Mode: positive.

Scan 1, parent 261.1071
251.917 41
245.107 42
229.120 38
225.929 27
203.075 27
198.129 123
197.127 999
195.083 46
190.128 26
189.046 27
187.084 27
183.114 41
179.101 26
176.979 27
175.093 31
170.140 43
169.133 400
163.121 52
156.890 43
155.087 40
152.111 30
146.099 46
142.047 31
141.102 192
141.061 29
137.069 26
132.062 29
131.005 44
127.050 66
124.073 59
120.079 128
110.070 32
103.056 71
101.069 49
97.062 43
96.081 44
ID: Tentative formulas, best first: C10H17N2O6+ (58% of fragment height). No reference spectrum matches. RT = 491 s

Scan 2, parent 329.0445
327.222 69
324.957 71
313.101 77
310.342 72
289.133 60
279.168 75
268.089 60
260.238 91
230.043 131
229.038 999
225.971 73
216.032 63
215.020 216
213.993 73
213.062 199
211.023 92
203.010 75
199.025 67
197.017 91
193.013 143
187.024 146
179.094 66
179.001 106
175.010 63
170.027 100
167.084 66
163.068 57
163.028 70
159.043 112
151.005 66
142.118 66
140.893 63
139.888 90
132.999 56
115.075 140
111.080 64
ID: Tentative formulas, best first: C12H13N2O7S+ (77% of fragment height). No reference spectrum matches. RT = 564 s

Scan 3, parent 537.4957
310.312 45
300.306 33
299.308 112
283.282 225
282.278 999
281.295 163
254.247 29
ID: Tentative formulas, best first: C33H65N2O3+ (79% of fragment height). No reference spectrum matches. RT = 729 s

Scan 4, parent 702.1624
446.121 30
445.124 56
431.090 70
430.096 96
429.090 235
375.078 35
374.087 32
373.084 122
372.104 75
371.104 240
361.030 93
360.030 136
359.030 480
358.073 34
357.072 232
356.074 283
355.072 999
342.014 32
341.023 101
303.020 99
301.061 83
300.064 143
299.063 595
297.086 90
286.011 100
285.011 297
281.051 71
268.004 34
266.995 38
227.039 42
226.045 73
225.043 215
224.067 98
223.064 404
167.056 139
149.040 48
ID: Likely siloxane background ion. Confidence 0.95. RT = 774 s

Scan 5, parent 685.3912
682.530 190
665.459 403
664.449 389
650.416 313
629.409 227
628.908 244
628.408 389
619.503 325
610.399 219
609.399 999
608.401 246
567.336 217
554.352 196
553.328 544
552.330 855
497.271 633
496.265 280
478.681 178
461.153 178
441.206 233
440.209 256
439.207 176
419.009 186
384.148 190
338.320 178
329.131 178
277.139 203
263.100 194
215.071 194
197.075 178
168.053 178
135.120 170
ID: Likely siloxane background ion. A better scan would help confirm this. Confidence 0.92. RT = 804 s

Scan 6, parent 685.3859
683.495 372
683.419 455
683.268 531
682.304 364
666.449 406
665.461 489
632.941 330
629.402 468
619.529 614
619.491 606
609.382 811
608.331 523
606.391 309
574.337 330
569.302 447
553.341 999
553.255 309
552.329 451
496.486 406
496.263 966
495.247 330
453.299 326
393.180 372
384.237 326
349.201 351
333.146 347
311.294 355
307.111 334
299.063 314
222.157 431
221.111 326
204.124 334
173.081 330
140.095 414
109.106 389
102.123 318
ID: Likely siloxane background ion. A better scan would help confirm this. Confidence 0.81. RT = 805 s

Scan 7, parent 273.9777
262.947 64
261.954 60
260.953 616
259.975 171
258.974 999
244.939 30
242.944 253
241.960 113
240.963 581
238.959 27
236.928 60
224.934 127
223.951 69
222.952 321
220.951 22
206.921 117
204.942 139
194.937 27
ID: Likely inorganic or metal-containing ion. Confidence 0.80. RT = 1078 s

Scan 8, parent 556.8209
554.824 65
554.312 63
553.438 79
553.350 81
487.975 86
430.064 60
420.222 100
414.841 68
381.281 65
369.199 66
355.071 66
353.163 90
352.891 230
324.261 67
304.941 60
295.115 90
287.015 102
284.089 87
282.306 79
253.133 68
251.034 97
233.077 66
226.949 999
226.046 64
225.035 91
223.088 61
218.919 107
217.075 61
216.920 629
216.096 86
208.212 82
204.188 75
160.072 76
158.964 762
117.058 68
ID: Likely inorganic or metal-containing ion. A better scan would help confirm this. Confidence 0.56. RT = 1221 s

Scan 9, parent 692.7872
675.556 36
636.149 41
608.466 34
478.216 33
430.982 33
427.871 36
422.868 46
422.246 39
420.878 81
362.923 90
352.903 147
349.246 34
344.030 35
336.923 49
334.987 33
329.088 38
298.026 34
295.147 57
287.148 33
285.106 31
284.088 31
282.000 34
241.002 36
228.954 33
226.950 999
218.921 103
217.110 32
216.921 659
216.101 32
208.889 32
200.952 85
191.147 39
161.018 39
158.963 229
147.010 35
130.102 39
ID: Likely inorganic or metal-containing ion. Confidence 0.80. RT = 1222 s

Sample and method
Source given for the study: Colostethus panamansis
Instrument: maXis
Medium: R2A broth
Extract: ethyl acetate
Setting: dorsal skin
Study: 3D molecular cartography of the Panamanian rocket frog Colostethus panamansis (Dendrobatidae)
Accession: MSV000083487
